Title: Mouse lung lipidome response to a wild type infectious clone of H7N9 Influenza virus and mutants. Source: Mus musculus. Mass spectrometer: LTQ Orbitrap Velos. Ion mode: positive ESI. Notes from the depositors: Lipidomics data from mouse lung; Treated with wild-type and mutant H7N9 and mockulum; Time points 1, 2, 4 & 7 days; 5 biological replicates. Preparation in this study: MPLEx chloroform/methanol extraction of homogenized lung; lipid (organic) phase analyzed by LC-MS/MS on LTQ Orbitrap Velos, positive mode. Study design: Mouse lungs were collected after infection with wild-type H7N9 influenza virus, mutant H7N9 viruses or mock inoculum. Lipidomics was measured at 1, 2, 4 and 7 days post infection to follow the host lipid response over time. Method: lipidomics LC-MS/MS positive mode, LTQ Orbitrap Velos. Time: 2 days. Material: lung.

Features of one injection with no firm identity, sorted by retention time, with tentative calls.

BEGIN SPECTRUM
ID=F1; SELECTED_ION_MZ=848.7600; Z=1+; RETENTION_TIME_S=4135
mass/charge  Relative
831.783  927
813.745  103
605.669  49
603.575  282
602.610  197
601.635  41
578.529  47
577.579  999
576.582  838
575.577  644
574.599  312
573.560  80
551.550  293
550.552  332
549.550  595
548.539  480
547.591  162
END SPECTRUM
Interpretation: Tentative composition C53H102NO6+. A better scan would help confirm this.

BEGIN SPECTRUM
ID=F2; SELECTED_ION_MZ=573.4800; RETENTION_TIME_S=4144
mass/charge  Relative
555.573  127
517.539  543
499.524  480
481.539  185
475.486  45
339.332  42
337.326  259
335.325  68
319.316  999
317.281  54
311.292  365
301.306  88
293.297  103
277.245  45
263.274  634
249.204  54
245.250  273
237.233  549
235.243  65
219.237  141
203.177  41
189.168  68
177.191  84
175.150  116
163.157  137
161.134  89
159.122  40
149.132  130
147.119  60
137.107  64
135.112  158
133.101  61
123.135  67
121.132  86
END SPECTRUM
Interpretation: By mass alone: 149.132 C11H17+, 137.107 C8H13N2+, 135.112 C5H15N2O2+, 133.101 C10H13+. No confident formula. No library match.

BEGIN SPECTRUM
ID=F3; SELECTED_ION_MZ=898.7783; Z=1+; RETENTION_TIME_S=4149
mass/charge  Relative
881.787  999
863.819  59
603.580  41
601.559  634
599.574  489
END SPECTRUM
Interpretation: Tentative composition C55H105NNaO6+. This ion alone may not settle the call. Confidence 0.73.

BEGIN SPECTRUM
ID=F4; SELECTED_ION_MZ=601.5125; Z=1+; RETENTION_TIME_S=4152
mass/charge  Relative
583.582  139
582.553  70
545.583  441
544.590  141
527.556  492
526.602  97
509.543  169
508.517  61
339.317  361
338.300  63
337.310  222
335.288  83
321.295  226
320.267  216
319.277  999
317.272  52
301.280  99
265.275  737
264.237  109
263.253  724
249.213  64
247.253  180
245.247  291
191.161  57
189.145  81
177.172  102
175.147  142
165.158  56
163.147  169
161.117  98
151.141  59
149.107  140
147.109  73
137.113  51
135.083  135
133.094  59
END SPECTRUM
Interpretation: Tentative composition C39H69O4+. A better scan would help confirm this. Some main peaks are unassigned, so the spectrum may be mixed.

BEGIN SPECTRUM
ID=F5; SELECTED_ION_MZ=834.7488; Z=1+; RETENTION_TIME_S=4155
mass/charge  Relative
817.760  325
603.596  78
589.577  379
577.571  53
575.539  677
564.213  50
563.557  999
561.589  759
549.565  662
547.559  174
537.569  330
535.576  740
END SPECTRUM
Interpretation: Tentative composition C52H100NO6+.

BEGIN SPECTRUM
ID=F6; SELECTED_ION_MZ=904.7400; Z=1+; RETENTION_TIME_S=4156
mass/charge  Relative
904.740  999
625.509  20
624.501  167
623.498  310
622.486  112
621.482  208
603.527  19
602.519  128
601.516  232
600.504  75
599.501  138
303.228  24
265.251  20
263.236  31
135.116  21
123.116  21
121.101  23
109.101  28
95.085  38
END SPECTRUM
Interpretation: By mass alone: 135.116 C10H15+, 123.116 C9H15+, 121.101 C9H13+, 109.101 C8H13+, 95.085 C7H11+. No confident formula. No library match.

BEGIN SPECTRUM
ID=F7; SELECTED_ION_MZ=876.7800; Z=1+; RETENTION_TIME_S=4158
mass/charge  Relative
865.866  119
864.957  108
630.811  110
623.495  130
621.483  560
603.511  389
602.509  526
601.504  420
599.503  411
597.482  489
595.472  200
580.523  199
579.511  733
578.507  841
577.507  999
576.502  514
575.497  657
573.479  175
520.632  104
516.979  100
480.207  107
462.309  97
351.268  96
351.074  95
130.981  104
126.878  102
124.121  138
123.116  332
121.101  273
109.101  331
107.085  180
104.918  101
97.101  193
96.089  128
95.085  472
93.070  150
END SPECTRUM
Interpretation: By mass alone: 123.116 C9H15+, 121.101 C9H13+, 109.101 C8H13+, 107.085 C8H11+, 97.101 C7H13+, 95.085 C7H11+, 93.070 C7H9+. No confident formula. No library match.

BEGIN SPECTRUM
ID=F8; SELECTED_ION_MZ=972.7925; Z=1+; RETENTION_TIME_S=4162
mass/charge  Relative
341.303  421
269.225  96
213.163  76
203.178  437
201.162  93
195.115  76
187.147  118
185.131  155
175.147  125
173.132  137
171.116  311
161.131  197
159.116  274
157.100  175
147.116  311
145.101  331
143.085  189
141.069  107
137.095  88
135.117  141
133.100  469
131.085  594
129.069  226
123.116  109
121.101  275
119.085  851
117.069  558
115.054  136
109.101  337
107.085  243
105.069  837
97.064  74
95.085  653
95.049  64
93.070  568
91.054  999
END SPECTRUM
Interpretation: C63H106NO6+; most likely C63H102O6 as [M+NH4]+. No structure assigned. Likely class: Glycerolipids. A better scan would help confirm this. Confidence 0.92.
Peak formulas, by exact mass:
- 91.054 C7H7+
- 93.070 C7H9+
- 95.049 C6H7O+
- 95.085 C7H11+
- 97.064 C6H9O+
- 105.069 C8H9+
- 107.085 C8H11+
- 109.101 C8H13+
- 115.054 C9H7+
- 117.069 C9H9+
- 119.085 C9H11+
- 121.101 C9H13+
- 123.116 C9H15+
- 129.069 C10H9+
- 131.085 C10H11+
- 133.100 C10H13+
- 135.117 C10H15+
- 137.095 C9H13O+
- 141.069 C11H9+
- 143.085 C11H11+
- 145.101 C11H13+
- 147.116 C11H15+
- 157.100 C12H13+
- 159.116 C12H15+
- 161.131 C12H17+
- 171.116 C13H15+
- 173.132 C13H17+
- 175.147 C13H19+
- 185.131 C14H17+
- 187.147 C14H19+
- 195.115 C15H15+
- 201.162 C15H21+
- 203.178 C15H23+
- 213.163 C16H21+
- 269.225 C20H29+
- 341.303 C21H41O3+

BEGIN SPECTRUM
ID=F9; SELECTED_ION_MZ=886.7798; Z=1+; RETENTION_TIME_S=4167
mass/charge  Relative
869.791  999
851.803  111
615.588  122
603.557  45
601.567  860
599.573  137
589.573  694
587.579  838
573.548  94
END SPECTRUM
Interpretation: Composition C56H104NO6+; not identified further. A better scan would help confirm this.

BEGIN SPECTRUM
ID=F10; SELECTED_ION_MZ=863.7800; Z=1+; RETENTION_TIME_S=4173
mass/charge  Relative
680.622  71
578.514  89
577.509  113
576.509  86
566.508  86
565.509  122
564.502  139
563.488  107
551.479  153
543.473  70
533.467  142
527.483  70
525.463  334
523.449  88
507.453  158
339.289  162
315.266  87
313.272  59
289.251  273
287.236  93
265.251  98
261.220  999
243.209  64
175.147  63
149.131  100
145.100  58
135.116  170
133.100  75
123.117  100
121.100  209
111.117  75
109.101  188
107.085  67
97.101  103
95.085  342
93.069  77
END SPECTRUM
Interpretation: Tentative composition C53H103N2O6+. This ion alone may not settle the call. Confidence 0.65.
Peak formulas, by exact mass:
- 93.069 C7H9+
- 95.085 C7H11+
- 97.101 C7H13+
- 107.085 C8H11+
- 109.101 C8H13+
- 111.117 C8H15+
- 121.100 C9H13+
- 123.117 C9H15+
- 133.100 C10H13+
- 135.116 C10H15+
- 145.100 C11H13+
- 175.147 C13H19+
- 243.209 C18H27+
- 261.220 C18H29O+
- 265.251 C18H33O+
- 287.236 C20H31O+
- 289.251 C20H33O+
- 313.272 C19H37O3+
- 315.266 C22H35O+
- 339.289 C21H39O3+
- 533.467 C33H61N2O3+
- 543.473 C31H63N2O5+
- 563.488 C35H65NO4+•
- 578.514 C36H68NO4+

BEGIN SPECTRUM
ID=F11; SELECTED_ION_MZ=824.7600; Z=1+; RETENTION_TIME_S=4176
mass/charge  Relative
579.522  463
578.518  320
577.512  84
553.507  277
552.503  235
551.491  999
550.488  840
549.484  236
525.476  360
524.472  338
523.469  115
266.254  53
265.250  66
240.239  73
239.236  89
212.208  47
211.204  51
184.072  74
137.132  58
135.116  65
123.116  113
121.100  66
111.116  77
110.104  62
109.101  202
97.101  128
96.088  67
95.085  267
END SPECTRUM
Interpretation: By mass alone: 137.132 C10H17+, 135.116 C10H15+, 123.116 C9H15+, 121.100 C9H13+, 111.116 C8H15+, 109.101 C8H13+, 97.101 C7H13+, 95.085 C7H11+. No confident formula. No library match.

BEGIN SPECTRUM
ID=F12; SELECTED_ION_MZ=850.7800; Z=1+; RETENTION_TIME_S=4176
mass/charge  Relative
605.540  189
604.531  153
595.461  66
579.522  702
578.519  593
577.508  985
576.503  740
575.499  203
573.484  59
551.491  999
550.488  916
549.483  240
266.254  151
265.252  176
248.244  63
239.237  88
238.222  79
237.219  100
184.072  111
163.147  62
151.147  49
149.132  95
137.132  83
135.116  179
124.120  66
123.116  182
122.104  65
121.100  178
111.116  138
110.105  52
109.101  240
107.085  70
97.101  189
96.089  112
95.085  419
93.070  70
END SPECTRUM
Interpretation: By mass alone: 163.147 C12H19+, 149.132 C11H17+, 137.132 C10H17+, 135.116 C10H15+, 123.116 C9H15+, 121.100 C9H13+, 111.116 C8H15+, 109.101 C8H13+, 107.085 C8H11+, 97.101 C7H13+, 95.085 C7H11+, 93.070 C7H9+. No confident formula. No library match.

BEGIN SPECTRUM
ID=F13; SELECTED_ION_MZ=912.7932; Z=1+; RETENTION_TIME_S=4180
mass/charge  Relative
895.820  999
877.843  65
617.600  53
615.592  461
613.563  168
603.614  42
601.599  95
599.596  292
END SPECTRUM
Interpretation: Tentative composition C58H106NO6+. Some main peaks are unassigned, so the spectrum may be mixed.

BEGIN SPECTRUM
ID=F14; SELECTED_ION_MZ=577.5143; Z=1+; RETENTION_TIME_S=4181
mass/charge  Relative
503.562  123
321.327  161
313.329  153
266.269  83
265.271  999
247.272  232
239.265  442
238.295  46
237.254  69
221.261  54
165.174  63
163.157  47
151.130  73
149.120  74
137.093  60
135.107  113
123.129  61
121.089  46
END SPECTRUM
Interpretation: Composition C37H69O4+; not identified further. A better scan would help confirm this. Some main peaks are unassigned, so the spectrum may be mixed.

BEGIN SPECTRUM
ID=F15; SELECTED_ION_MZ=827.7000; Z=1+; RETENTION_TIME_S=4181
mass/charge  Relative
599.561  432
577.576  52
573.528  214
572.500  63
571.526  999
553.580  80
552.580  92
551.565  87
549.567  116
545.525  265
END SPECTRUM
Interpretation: C51H96NaO6+; most likely C51H96O6 as [M+Na]+. No structure assigned. Likely class: Glycerolipids. A better scan would help confirm this. Confidence 0.92.
Peak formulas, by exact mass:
- 571.526 C35H71O5+
- 599.561 C37H75O5+

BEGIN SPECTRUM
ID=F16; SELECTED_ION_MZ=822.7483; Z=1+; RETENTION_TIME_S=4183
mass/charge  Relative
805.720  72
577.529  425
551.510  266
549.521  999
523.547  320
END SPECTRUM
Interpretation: C51H100NO6+; most likely C51H96O6 as [M+NH4]+. No structure assigned.
